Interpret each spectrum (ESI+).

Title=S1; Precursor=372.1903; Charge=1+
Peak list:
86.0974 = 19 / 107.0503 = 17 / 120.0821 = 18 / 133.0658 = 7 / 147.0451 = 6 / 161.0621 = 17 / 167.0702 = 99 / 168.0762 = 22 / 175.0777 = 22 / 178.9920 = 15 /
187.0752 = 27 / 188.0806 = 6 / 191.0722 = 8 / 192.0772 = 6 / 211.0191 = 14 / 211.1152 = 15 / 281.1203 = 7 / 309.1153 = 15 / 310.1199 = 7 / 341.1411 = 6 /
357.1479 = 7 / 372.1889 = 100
Fragments with one fitting formula: 86.0974 C5H12N+. Retention time: 3.0 min.

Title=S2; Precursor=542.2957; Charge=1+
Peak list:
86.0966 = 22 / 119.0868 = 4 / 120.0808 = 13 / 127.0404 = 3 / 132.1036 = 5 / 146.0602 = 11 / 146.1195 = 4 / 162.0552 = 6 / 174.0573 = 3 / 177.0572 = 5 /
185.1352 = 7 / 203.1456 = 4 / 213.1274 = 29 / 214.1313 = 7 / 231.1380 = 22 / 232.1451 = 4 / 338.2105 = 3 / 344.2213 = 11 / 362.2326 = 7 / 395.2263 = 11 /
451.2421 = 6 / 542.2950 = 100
Mass differences fit C6H12O6 to 362.2326. Fragments with one fitting formula: 120.0808 C8H10N+, 86.0966 C5H12N+. Retention time: 3.0 min.

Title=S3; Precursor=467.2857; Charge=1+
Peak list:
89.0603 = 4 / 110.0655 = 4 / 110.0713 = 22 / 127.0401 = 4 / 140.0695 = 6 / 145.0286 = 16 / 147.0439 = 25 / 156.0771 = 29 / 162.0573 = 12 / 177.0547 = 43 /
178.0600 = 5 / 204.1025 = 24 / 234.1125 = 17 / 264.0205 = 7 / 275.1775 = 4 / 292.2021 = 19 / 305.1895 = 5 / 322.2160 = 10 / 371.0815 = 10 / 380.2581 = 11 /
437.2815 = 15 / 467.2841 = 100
Fragments with one fitting formula: 89.0603 C4H9O2+. Retention time: 3.0 min.

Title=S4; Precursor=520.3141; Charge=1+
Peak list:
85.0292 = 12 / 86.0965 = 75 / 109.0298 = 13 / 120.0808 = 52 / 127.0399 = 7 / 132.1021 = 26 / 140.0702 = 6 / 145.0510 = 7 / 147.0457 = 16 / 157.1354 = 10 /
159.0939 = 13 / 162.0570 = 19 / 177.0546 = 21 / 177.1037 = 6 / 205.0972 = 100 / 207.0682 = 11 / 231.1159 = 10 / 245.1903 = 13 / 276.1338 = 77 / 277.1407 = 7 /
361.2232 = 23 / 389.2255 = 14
Best ion formula, uncertain: C26H42N5O6+. Retention time: 3.0 min.
Candidates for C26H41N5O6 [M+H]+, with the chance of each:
  19% CCC(C)C(NC(=O)C(C)NC(=O)CNC(=O)C(N)Cc1ccccc1)C(=O)NC(CC(C)C)C(=O)O
  4% CCC(C)C(NC(=O)C(NC(=O)C(C)NC(=O)C(Cc1ccccc1)NC(=O)CN)C(C)CC)C(=O)O (in silico)
  77% none of these
Assigned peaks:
  85.0292 C4H5O2+
  86.0965 C5H12N+
  120.0808 C8H10N+
  127.0399 C6H7O3+
  132.1021 C6H14NO2+
  140.0702 C7H10NO2+
  145.0510 C7H5N4+
  177.0546 C10H9O3+
  205.0972 C11H13N2O2+
  207.0682 C14H9NO+•
  231.1159 C18H15+
  245.1903 C17H25O+
  276.1338 C14H18N3O3+
  277.1407 C11H21N2O6+
  361.2232 C19H29N4O3+ (C7H13NO3 lost)
  389.2255 C16H31N5O6+•

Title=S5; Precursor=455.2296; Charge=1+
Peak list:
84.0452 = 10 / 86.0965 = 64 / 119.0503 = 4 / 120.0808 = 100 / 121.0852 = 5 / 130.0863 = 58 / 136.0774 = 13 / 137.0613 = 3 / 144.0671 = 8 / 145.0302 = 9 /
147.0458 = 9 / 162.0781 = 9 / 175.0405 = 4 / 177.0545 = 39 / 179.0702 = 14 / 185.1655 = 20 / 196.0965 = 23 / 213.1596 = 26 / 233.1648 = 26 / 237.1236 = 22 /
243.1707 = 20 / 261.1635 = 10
Fragments with one fitting formula: 120.0808 C8H10N+, 86.0965 C5H12N+, 84.0452 C4H6NO+. Retention time: 3.0 min.

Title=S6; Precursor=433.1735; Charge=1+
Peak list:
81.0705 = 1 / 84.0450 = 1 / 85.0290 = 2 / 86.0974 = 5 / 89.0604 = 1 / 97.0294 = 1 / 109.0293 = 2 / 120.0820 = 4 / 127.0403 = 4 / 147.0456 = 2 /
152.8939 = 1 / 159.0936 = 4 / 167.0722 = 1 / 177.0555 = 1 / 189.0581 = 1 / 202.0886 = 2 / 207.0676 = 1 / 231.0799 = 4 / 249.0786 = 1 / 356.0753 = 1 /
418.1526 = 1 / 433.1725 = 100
[M+Na]+ of C23H26N2O5; best candidate, uncertain: COc1cc(C=CC(=O)NCCCCNC(=O)C=Cc2ccc(O)cc2)ccc1O. Class: Cinnamic acids and derivatives. Another ion of the same compound would help confirm this. Retention time: 3.0 min.
Assigned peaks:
  81.0705 C6H9+
  84.0450 C4H6NO+
  85.0290 C4H5O2+
  86.0974 C5H12N+
  97.0294 C5H5O2+
  109.0293 C6H5O2+
  127.0403 C7H6NNa+•
  167.0722 C12H9N+•
  177.0555 C10H9O3+
  207.0676 C14H9NO+•
  231.0799 C17H11O+
  249.0786 C16H11NO2+•
  418.1526 C22H23N2NaO5+•
  433.1725 C23H26N2NaO5+ (precursor)

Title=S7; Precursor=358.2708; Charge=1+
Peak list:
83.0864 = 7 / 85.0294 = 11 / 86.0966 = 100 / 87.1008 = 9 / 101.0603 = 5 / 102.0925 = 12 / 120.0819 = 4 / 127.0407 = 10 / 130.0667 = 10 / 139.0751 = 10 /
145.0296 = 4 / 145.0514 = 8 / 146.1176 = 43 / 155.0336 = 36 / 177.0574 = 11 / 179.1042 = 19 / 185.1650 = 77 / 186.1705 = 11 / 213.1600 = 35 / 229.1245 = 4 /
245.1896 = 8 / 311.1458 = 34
Ion C18H36N3O4+, likely [M+H]+ of C18H35N3O4; structure open. Class: Polypeptides. Retention time: 3.1 min.
Assigned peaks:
  83.0864 C6H11+
  85.0294 C4H5O2+
  86.0966 C5H12N+
  101.0603 C5H9O2+
  102.0925 C5H12NO+
  139.0751 C8H11O2+
  146.1176 C7H16NO2+
  155.0336 C7H7O4+
  179.1042 C9H13N3O+•
  185.1650 C10H21N2O+ (C8H15NO3 lost)
  213.1600 C11H21N2O2+ (C7H15NO2 lost)
  245.1896 C17H25O+ (CH11N3O3 lost)

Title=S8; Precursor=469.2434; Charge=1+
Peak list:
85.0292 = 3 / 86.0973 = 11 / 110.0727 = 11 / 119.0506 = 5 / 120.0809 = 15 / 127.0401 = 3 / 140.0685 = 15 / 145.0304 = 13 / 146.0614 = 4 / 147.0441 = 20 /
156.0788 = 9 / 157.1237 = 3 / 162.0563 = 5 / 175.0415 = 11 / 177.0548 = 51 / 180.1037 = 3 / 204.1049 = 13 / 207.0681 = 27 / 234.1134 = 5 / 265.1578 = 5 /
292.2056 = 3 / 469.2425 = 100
Fragments with one fitting formula: 120.0809 C8H10N+, 86.0973 C5H12N+, 85.0292 C4H5O2+. Retention time: 3.1 min.

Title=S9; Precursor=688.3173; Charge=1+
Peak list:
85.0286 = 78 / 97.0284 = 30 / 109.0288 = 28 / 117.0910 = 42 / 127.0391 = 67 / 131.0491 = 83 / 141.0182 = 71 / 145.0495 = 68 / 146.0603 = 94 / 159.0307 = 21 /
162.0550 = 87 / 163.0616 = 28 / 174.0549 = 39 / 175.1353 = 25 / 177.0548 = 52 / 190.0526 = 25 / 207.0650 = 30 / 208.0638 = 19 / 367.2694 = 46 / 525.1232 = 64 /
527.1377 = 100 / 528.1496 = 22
Best ion formula, uncertain: C32H50NO15+. This scan alone may not settle the call. Retention time: 3.1 min.
Assigned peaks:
  85.0286 C4H5O2+
  97.0284 C5H5O2+
  109.0288 C6H5O2+
  117.0910 C6H13O2+
  127.0391 C6H7O3+
  131.0491 C9H7O+
  141.0182 C6H5O4+
  145.0495 C6H9O4+
  159.0307 C9H5NO2+•
  162.0550 C9H8NO2+
  174.0549 C10H8NO2+
  175.1353 C12H17N+•
  177.0548 C10H9O3+
  207.0650 C11H11O4+
  367.2694 C18H39O7+
  528.1496 C23H28O14+•

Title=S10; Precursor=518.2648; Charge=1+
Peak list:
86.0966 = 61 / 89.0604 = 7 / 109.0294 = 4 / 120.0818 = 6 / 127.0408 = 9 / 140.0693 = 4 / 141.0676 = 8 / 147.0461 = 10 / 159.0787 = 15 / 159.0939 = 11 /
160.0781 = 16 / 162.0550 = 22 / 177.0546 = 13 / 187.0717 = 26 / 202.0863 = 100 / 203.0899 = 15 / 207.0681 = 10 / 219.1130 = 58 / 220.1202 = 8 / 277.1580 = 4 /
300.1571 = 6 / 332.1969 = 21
Best ion formula, uncertain: C25H36N5O7+. Retention time: 3.1 min.
Assigned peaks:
  86.0966 C5H12N+
  109.0294 C6H5O2+
  120.0818 C8H10N+
  159.0787 C9H9N3+•
  162.0550 C9H8NO2+
  177.0546 C10H9O3+
  187.0717 C7H11N2O4+
  202.0863 C12H12NO2+
  219.1130 C12H15N2O2+
  220.1202 C10H14N5O+
  332.1969 C18H26N3O3+ (C7H10N2O4 lost)

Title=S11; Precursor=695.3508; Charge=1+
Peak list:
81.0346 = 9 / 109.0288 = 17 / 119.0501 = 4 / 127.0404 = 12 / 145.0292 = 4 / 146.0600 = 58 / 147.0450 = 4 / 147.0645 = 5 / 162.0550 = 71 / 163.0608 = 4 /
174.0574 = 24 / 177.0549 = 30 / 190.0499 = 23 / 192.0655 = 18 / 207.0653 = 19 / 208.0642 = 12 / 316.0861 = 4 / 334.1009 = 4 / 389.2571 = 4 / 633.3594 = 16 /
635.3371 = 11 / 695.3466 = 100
Fragments with one fitting formula: 109.0288 C6H5O2+, 81.0346 C5H5O+. Retention time: 3.1 min.

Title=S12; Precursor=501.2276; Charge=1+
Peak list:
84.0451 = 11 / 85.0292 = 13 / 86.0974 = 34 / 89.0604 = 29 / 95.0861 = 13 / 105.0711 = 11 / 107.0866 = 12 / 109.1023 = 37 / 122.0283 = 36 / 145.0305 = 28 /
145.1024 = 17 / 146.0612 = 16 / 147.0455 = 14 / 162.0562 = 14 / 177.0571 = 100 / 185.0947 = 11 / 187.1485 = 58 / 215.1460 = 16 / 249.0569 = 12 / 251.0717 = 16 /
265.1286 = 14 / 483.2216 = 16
Fragments with one fitting formula: 109.1023 C8H13+, 107.0866 C8H11+, 95.0861 C7H11+, 89.0604 C4H9O2+, 86.0974 C5H12N+, 85.0292 C4H5O2+, 84.0451 C4H6NO+. Retention time: 3.1 min.

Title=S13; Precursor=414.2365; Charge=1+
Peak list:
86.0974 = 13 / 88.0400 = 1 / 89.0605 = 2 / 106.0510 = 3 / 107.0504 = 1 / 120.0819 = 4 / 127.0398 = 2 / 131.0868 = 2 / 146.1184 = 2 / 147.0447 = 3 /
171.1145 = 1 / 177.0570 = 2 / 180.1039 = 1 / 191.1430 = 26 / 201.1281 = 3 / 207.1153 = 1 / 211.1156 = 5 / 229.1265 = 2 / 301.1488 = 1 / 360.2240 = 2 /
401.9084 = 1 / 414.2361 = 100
Fragments with one fitting formula: 146.1184 C7H16NO2+, 127.0398 C6H7O3+, 120.0819 C8H10N+, 89.0605 C4H9O2+, 88.0400 C3H6NO2+, 86.0974 C5H12N+. Retention time: 3.1 min.

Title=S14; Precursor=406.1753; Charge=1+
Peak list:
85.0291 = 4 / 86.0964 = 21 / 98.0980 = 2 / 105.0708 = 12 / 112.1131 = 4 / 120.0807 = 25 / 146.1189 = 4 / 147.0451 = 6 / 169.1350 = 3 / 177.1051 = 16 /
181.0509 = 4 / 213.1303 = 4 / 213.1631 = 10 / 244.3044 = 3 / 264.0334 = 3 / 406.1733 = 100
Fragments with one fitting formula: 120.0807 C8H10N+, 112.1131 C7H14N+, 105.0708 C8H9+, 86.0964 C5H12N+, 85.0291 C4H5O2+. Retention time: 3.1 min.

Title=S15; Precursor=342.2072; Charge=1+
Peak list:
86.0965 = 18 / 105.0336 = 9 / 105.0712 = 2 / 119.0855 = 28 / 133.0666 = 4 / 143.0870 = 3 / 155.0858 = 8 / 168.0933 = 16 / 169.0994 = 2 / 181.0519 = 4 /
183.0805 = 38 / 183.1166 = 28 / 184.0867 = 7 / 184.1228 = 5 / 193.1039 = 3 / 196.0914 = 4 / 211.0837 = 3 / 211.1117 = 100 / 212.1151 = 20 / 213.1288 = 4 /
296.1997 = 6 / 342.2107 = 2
Best ion formula, uncertain: C21H28NO3+. Retention time: 3.1 min.
Assigned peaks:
  86.0965 C5H12N+
  105.0336 C7H5O+
  119.0855 C9H11+
  155.0858 C12H11+ (C9H17NO3 lost)
  168.0933 C13H12+•
  183.0805 C13H11O+ (C8H17NO2 lost)
  183.1166 C14H15+ (C7H13NO3 lost)
  211.1117 C15H15O+ (C6H13NO2 lost)
  213.1288 C15H17O+ (C6H11NO2 lost)
  296.1997 C20H26NO+ (CH2O2 lost)

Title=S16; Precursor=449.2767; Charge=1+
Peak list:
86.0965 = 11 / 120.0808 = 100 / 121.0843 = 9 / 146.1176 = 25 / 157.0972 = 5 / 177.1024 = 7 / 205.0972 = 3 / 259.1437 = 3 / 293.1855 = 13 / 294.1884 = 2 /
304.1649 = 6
Best ion formula, uncertain: C23H37N4O5+. Retention time: 3.2 min.
Assigned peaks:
  86.0965 C5H12N+
  120.0808 C8H10N+
  146.1176 C7H16NO2+
  157.0972 C7H13N2O2+
  177.1024 C10H13N2O+
  293.1855 C16H25N2O3+ (C7H12N2O2 lost)
  304.1649 C16H22N3O3+ (C7H15NO2 lost)

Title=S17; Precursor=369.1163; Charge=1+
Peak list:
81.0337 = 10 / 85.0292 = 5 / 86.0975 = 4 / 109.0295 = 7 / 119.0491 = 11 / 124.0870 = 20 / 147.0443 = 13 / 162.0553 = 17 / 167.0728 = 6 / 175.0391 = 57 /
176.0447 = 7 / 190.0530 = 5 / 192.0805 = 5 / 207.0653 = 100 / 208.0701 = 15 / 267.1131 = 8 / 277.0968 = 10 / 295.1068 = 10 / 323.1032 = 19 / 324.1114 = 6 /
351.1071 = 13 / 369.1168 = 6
Ion C17H21O9+, likely [M+H]+ of C17H20O9; structure open. Class: Cinnamic acids and derivatives. Retention time: 3.2 min.
Assigned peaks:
  81.0337 C5H5O+
  85.0292 C4H5O2+
  109.0295 C6H5O2+
  119.0491 C8H7O+
  147.0443 C9H7O2+
  175.0391 C10H7O3+ (C7H14O6 lost)
  207.0653 C11H11O4+ (C6H10O5 lost)
  351.1071 C17H19O8+ (H2O lost)
  369.1168 C17H21O9+ (precursor)

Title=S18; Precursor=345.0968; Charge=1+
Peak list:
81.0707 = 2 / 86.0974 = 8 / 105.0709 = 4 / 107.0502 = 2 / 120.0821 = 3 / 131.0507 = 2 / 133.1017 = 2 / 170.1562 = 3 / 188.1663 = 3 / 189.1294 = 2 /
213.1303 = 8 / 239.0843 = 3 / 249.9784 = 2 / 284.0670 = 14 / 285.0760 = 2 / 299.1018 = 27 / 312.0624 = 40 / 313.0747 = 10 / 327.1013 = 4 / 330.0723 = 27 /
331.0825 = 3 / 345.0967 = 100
Fragments with one fitting formula: 133.1017 C10H13+, 107.0502 C7H7O+, 105.0709 C8H9+, 86.0974 C5H12N+. Retention time: 3.2 min.

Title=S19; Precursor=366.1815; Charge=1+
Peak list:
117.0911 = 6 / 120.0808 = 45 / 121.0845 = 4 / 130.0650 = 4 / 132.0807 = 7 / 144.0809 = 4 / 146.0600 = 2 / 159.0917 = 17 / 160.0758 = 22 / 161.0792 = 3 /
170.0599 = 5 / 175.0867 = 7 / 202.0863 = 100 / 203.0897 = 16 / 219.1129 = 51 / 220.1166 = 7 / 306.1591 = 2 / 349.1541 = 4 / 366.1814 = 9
[M+H]+ of C21H23N3O3; probably COC(=O)C(Cc1c[nH]c2ccccc12)NC(=O)C(N)Cc1ccccc1 or a near isomer. Class: Carboxylic acids and derivatives. Retention time: 3.2 min.
Candidates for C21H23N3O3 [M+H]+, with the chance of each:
  75% COC(=O)C(Cc1c[nH]c2ccccc12)NC(=O)C(N)Cc1ccccc1
  25% none of these
Assigned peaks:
  117.0911 C6H13O2+
  120.0808 C8H10N+
  132.0807 C9H10N+
  144.0809 C10H10N+
  159.0917 C10H11N2+
  160.0758 C10H10NO+
  170.0599 C11H8NO+ (C10H16N2O2 lost)
  175.0867 C10H11N2O+ (C11H13NO2 lost)
  202.0863 C12H12NO2+ (C9H12N2O lost)
  219.1129 C12H15N2O2+ (C9H9NO lost)
  366.1814 C21H24N3O3+ (precursor)

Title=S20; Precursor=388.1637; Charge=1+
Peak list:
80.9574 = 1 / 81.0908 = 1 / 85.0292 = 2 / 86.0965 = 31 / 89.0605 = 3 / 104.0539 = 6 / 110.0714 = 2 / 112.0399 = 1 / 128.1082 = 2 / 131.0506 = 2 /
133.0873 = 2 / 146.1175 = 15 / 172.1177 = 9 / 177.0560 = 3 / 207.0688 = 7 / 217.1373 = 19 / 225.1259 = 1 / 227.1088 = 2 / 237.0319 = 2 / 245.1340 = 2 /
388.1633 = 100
[M+Na]+ of C21H23N3O3; probably COC(=O)C(Cc1c[nH]c2ccccc12)NC(=O)C(N)Cc1ccccc1 or a near isomer. Class: Carboxylic acids and derivatives. Another ion of the same compound would help confirm this. Retention time: 3.2 min.
Assigned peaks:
  85.0292 C4H5O2+
  86.0965 C5H12N+
  110.0714 C5H8N3+
  112.0399 C5H6NO2+
  146.1175 C7H16NO2+
  207.0688 C14H9NO+•
  225.1259 C14H18NaO+ (C7H5N3O2 lost)
  245.1340 C19H17+ (C2H6N3NaO3 lost)
  388.1633 C21H23N3NaO3+ (precursor)

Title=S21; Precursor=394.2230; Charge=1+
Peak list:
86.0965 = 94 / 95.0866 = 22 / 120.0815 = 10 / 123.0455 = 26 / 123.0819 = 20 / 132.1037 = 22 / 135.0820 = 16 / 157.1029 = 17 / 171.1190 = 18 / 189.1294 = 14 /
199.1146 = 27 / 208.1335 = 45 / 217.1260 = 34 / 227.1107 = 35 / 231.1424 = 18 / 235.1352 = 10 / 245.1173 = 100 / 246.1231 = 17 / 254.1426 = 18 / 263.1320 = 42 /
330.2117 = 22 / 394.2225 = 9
Fragments with one fitting formula: 120.0815 C8H10N+, 95.0866 C7H11+, 86.0965 C5H12N+. Retention time: 3.2 min.

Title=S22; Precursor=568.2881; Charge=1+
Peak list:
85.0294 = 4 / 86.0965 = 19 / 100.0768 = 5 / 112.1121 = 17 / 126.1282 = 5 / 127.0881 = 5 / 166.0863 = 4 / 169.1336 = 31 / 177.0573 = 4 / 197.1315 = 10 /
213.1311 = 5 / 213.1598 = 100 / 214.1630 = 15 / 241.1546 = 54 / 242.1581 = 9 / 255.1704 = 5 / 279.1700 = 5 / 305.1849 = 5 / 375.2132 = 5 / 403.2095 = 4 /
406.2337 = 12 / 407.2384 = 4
Best ion formula, uncertain: C27H42N3O10+. Retention time: 3.2 min.
Assigned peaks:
  86.0965 C5H12N+
  100.0768 C5H10NO+
  112.1121 C7H14N+
  126.1282 C8H16N+
  169.1336 C9H17N2O+
  197.1315 C15H17+
  213.1598 C11H21N2O2+
  241.1546 C12H21N2O3+
  255.1704 C13H23N2O3+
  279.1700 C15H23N2O3+
  305.1849 C17H25N2O3+
  375.2132 C17H31N2O7+ (C10H11NO3 lost)
  406.2337 C21H32N3O5+ (C6H10O5 lost)

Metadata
Source: Zea mays
Mass spectrometer: Q-Exactive
Preparation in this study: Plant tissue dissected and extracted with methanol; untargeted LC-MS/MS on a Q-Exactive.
Sample metadata: treatment: untreated control; material: corn plant tissue; extract: methanol
Dataset: Corn-Bacillus Interaction V
